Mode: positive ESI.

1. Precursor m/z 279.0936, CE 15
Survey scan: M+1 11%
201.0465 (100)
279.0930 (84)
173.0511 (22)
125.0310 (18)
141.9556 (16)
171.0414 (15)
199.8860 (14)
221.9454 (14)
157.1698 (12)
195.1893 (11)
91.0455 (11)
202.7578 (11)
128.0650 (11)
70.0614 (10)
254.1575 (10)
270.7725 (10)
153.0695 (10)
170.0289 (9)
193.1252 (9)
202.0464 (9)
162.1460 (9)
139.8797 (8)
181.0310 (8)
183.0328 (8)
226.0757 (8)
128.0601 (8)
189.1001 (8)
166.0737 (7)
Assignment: Tentatively Triphenylphosphine oxide, O=P(c1ccccc1)(c1ccccc1)c1ccccc1 (C18H15OP, [M+H]+). It comes off at 11.8 min.

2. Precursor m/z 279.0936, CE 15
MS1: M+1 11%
201.0473 (100) = C12H10OP+
279.0954 (43) = precursor
202.0490 (40)
173.0491 (19)
183.0364 (17)
117.0281 (11)
237.9471 (10)
128.0631 (10)
201.2223 (9)
95.0049 (8)
152.9949 (8)
111.8538 (8)
147.0381 (8)
166.8825 (8)
252.9160 (7)
145.0177 (6)
224.8459 (6)
152.0666 (6)
203.0565 (6)
153.0699 (6)
196.2532 (5)
237.1423 (5)
173.9125 (4)
129.0990 (4)
171.0371 (4)
185.1200 (4)
Assignment: Tentatively Triphenylphosphine oxide, O=P(c1ccccc1)(c1ccccc1)c1ccccc1 (C18H15OP, [M+H]+). Class: Benzene and substituted derivatives. A better scan would help confirm this. It comes off at 11.8 min.
Candidates for C18H15OP [M+H]+, with the chance of each: Triphenylphosphine oxide, O=P(c1ccccc1)(c1ccccc1)c1ccccc1, p=0.57; none of these, p=0.43

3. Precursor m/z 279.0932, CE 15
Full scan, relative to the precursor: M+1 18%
201.0449 (100) = C12H10OP+
279.0902 (31) = precursor
202.0516 (20)
171.8181 (19)
136.0822 (16)
165.0698 (16)
93.0121 (15)
203.0868 (14)
123.0145 (14)
173.0499 (12)
102.9257 (11)
126.1559 (11)
145.8638 (11)
186.9573 (11)
133.0209 (10)
223.1123 (10)
73.9090 (10)
167.0857 (9)
170.0289 (9)
172.2034 (9)
176.2130 (9)
83.0854 (9)
105.9277 (9)
188.0166 (9)
206.9494 (8)
274.1264 (8)
53.9655 (8)
200.9986 (8)
Assignment: Tentatively Triphenylphosphine oxide, O=P(c1ccccc1)(c1ccccc1)c1ccccc1 (C18H15OP, [M+H]+). Class: Benzene and substituted derivatives. It comes off at 11.9 min.
Candidates for C18H15OP [M+H]+, with the chance of each: Triphenylphosphine oxide, O=P(c1ccccc1)(c1ccccc1)c1ccccc1, p=0.62; 2-diphenylphosphanylphenol, Oc1ccccc1P(c1ccccc1)c1ccccc1, p=0.05; 4-diphenylphosphanylphenol, Oc1ccc(P(c2ccccc2)c2ccccc2)cc1, p=0.04; none of these, p=0.29

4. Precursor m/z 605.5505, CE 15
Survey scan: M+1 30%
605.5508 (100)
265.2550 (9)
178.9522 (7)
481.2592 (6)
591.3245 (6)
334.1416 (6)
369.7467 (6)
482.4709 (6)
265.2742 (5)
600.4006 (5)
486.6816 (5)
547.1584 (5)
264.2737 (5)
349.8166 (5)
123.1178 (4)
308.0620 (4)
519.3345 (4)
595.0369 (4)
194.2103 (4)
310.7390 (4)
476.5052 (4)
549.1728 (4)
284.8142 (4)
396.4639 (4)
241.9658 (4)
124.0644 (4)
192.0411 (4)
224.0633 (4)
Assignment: Precursor loses C5H7NO3 to 476.5052. Formula: undetermined. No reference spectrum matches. It comes off at 12.0 min.

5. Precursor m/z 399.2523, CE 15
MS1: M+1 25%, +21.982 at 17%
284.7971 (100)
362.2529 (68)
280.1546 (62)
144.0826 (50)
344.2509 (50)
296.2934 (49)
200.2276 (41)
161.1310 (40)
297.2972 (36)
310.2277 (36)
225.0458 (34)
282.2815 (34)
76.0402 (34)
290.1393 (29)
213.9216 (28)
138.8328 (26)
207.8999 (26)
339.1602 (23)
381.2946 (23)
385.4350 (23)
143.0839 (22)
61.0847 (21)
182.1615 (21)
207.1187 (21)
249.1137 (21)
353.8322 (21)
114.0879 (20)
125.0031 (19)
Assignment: Tentative composition C18H40O7P+. A better scan would help confirm this. Some main peaks are unassigned, so the spectrum may be mixed. It comes off at 12.0 min.

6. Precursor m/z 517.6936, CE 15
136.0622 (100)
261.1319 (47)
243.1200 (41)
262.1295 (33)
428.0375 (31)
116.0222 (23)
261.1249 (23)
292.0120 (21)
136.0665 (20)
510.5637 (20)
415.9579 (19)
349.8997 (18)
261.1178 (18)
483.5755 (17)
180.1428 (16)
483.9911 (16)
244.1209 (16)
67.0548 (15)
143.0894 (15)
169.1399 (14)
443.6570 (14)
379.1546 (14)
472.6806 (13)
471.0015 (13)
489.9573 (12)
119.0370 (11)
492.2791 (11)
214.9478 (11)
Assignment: Formula: undetermined. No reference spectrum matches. It comes off at 12.0 min.

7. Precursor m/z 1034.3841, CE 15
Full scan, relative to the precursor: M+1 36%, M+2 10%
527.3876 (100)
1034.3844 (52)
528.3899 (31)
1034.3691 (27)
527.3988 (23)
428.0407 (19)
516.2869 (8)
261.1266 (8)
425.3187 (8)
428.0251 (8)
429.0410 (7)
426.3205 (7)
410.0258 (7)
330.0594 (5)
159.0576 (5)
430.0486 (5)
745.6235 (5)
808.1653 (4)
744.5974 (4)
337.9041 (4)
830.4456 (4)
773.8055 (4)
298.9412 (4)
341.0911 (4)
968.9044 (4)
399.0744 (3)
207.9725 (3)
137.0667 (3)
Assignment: Composition C39H71N7O17P3S+; not identified further. Some main peaks are unassigned, so the spectrum may be mixed. It comes off at 12.1 min.

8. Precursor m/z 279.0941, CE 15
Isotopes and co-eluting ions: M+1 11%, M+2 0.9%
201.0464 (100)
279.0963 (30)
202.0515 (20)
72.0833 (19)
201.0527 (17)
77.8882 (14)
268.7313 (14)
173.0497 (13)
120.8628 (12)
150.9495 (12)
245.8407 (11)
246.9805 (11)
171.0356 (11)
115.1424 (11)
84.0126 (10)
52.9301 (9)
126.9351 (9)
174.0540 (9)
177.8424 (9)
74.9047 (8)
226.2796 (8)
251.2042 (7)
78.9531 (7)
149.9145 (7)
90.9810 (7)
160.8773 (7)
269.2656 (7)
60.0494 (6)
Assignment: Tentatively Triphenylphosphine oxide, O=P(c1ccccc1)(c1ccccc1)c1ccccc1 (C18H15OP, [M+H]+). It comes off at 12.1 min.

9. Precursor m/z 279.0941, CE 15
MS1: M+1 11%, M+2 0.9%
201.0462 (100) = C12H10OP+
279.0936 (64) = precursor
115.0566 (13)
81.0703 (11)
170.0291 (8)
95.0053 (8)
115.1340 (7)
183.0408 (6)
248.8661 (6)
202.0482 (6)
124.1339 (5)
277.0073 (5)
173.0502 (5)
122.0244 (5)
147.0348 (5)
193.1672 (5)
203.2504 (5)
88.9539 (4)
135.1167 (4)
134.0945 (4)
225.2722 (4)
204.0515 (4)
173.0582 (3)
200.1371 (3)
263.1440 (3)
202.0566 (3)
Assignment: Tentatively Triphenylphosphine oxide, O=P(c1ccccc1)(c1ccccc1)c1ccccc1 (C18H15OP, [M+H]+). Class: Benzene and substituted derivatives. It comes off at 12.1 min.
Candidates for C18H15OP [M+H]+, with the chance of each: Triphenylphosphine oxide, O=P(c1ccccc1)(c1ccccc1)c1ccccc1, p=0.62; none of these, p=0.38

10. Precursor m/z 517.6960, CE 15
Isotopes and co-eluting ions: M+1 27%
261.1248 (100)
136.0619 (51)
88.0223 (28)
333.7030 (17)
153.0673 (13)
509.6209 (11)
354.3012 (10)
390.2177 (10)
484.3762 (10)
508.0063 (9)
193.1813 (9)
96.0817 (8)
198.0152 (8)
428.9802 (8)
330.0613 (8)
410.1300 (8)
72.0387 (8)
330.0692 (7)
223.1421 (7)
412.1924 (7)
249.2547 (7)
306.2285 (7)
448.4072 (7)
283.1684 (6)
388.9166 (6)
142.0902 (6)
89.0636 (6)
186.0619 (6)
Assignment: Formula: undetermined. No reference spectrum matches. It comes off at 12.2 min.

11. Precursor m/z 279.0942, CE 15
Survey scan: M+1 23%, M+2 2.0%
201.0470 (100) = C12H10OP+
279.0947 (89) = precursor
173.0548 (19)
202.0498 (17)
171.0341 (16)
133.0202 (15)
154.0802 (6)
129.0646 (6)
149.1335 (4)
171.1371 (4)
184.8659 (4)
205.1393 (4)
167.9191 (4)
144.8332 (4)
255.1206 (3)
273.2480 (3)
51.9967 (3)
67.0544 (3)
199.8546 (3)
225.1641 (3)
125.0976 (3)
121.0786 (3)
252.1391 (3)
264.1189 (3)
215.8905 (3)
183.0341 (2)
274.7819 (2)
Assignment: Tentatively Triphenylphosphine oxide, O=P(c1ccccc1)(c1ccccc1)c1ccccc1 (C18H15OP, [M+H]+). Class: Benzene and substituted derivatives. A better scan would help confirm this. It comes off at 12.3 min.
Candidates for C18H15OP [M+H]+, with the chance of each: Triphenylphosphine oxide, O=P(c1ccccc1)(c1ccccc1)c1ccccc1, p=0.58; none of these, p=0.42

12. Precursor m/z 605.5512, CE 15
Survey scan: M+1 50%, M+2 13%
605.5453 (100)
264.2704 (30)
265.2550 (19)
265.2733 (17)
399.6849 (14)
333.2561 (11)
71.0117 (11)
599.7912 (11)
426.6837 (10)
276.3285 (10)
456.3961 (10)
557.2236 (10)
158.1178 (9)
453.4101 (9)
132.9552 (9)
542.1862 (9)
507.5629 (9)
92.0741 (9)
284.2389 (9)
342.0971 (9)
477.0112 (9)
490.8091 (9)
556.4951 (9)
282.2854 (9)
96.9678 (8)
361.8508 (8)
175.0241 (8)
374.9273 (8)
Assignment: Formula: undetermined. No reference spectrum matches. It comes off at 12.3 min.

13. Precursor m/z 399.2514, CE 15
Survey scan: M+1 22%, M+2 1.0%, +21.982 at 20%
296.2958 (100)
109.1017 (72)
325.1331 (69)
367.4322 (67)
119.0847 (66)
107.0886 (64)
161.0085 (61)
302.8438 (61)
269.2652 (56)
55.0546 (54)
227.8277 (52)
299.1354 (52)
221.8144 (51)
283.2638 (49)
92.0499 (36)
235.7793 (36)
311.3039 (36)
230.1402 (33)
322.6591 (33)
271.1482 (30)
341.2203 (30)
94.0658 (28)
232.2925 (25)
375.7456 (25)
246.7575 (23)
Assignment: Tentative composition C18H40O7P+. A better scan would help confirm this. Some main peaks are unassigned, so the spectrum may be mixed. It comes off at 12.4 min.

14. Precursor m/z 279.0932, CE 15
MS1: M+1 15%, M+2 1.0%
201.0479 (100) = C12H10OP+
279.0950 (54) = precursor
149.0252 (18)
167.1741 (17)
171.0365 (15)
202.0518 (9)
121.0678 (9)
274.3340 (9)
241.9287 (8)
128.0642 (8)
154.0805 (8)
211.0900 (7)
152.0669 (7)
181.2254 (7)
270.1180 (7)
173.0492 (7)
136.8782 (7)
153.0700 (6)
130.0843 (6)
73.0719 (6)
90.0792 (6)
206.9910 (6)
63.0196 (5)
133.0198 (5)
172.0979 (5)
173.1686 (5)
136.0669 (5)
65.0702 (5)
Assignment: Tentatively Triphenylphosphine oxide, O=P(c1ccccc1)(c1ccccc1)c1ccccc1 (C18H15OP, [M+H]+). Class: Benzene and substituted derivatives. It comes off at 12.5 min.
Candidates for C18H15OP [M+H]+, with the chance of each: Triphenylphosphine oxide, O=P(c1ccccc1)(c1ccccc1)c1ccccc1, p=0.62; none of these, p=0.38

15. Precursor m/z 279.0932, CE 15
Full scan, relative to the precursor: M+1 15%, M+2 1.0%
201.0474 (100) = C12H10OP+
279.0941 (81) = precursor
183.0364 (13)
149.0227 (12)
78.9201 (8)
173.0546 (8)
202.0504 (7)
217.2226 (5)
230.8515 (5)
182.0265 (5)
111.0790 (5)
161.9074 (4)
186.0236 (4)
250.2114 (4)
154.0791 (4)
207.1882 (4)
211.1333 (4)
184.0371 (4)
132.8458 (4)
198.0876 (3)
223.2053 (3)
77.0387 (3)
227.1038 (3)
152.0656 (3)
188.1564 (3)
237.1214 (3)
108.0124 (3)
85.0039 (3)
Assignment: Tentatively Triphenylphosphine oxide, O=P(c1ccccc1)(c1ccccc1)c1ccccc1 (C18H15OP, [M+H]+). Class: Benzene and substituted derivatives. It comes off at 12.5 min.
Candidates for C18H15OP [M+H]+, with the chance of each: Triphenylphosphine oxide, O=P(c1ccccc1)(c1ccccc1)c1ccccc1, p=0.62; none of these, p=0.38

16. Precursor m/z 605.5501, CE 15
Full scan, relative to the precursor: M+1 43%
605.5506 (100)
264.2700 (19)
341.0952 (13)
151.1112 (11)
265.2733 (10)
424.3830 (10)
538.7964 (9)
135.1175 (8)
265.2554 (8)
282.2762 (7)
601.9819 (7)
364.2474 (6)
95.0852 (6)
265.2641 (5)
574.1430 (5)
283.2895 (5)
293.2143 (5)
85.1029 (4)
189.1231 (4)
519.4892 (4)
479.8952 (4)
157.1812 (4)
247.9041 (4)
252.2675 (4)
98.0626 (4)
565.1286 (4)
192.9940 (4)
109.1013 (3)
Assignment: Formula: undetermined. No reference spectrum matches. It comes off at 12.5 min.

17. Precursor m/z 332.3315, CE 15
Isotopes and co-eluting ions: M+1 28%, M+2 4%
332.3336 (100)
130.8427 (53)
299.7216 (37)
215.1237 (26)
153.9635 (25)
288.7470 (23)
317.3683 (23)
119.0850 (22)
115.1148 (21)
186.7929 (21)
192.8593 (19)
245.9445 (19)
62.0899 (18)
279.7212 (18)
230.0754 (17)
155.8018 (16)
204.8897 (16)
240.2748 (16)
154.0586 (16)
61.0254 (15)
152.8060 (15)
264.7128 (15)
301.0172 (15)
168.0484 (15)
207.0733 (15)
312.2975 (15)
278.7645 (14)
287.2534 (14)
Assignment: Composition C23H42N+; not identified further. A better scan would help confirm this. Some main peaks are unassigned, so the spectrum may be mixed. It comes off at 12.5 min.

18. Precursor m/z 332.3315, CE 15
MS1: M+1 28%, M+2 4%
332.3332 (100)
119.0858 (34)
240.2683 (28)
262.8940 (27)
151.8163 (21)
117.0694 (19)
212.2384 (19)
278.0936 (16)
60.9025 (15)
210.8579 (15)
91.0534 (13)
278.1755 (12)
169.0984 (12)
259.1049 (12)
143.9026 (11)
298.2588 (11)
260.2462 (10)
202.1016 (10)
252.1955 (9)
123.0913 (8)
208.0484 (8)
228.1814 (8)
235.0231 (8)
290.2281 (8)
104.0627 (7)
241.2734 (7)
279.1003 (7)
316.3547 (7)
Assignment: Composition C23H42N+; not identified further. A better scan would help confirm this. It comes off at 12.5 min.

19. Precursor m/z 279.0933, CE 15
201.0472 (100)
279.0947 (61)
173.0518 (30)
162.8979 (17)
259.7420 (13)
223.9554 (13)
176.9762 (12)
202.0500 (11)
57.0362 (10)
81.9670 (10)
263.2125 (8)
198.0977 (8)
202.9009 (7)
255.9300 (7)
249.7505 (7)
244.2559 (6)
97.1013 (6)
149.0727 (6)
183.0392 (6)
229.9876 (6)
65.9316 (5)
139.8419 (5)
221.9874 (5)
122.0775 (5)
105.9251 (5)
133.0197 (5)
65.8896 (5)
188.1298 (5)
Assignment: Precursor loses C6H6 to 201.0472. Formula: undetermined. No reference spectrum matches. It comes off at 12.6 min.

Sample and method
Mass spectrometer: Waters SYNAPT G2-S
